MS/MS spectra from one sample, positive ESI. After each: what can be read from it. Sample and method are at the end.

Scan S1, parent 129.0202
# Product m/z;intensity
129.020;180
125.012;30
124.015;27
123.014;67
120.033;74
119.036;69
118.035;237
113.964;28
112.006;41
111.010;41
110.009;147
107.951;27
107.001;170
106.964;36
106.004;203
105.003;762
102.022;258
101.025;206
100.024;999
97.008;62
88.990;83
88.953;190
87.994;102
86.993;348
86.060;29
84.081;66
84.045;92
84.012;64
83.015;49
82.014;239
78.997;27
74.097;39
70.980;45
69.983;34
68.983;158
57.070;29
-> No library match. No formula scored well. Eluted at 13 s.

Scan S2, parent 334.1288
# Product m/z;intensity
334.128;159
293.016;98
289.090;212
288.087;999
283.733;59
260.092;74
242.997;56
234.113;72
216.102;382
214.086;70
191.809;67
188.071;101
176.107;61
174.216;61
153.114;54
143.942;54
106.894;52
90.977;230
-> Ion C17H20NO6+, likely [M+H]+ of C17H19NO6; structure open. (p = 0.77). Eluted at 157 s.
Peak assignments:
- 334.128 precursor
- 288.087 C15H14NO5+ loss of C2H6O
- 260.092 C14H14NO4+ loss of C3H6O2
- 234.113 C13H16NO3+
- 216.102 C13H14NO2+
- 214.086 C13H12NO2+
- 188.071 C11H10NO2+
- 176.107 C11H14NO+

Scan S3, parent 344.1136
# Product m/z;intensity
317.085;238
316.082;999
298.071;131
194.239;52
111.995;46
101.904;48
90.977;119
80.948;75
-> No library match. Formula candidates: C18H18NO6+ 0.73. If right, neutral C18H17NO6, [M+H]+. Under C18H18NO6+: assigned ions: 316.082 C16H14NO6+, 298.071 C16H12NO5+. Precursor loses C2H4 to 316.082, C2H6O to 298.071. Eluted at 210 s.

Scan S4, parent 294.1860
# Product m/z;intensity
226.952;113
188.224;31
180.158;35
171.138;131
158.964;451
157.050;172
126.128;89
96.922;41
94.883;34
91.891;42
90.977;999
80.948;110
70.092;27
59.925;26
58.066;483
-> Composition C20H24NO+; not identified further. A better scan would help confirm this. Some main peaks are unassigned, so the spectrum may be mixed. Eluted at 226 s.

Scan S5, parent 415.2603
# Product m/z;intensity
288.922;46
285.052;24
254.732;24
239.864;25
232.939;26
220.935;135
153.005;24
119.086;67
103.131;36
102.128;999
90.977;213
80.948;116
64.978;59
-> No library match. Formula candidates: C24H35N2O4+ 0.08. Fragments with one fitting formula: 119.086 C9H11+, 102.128 C6H16N+. Eluted at 283 s.

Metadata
Mass spectrometer: Q Exactive
Run type: pooled QC
Dataset: U19 T1000 Serum Untargeted Metabolomics
MassIVE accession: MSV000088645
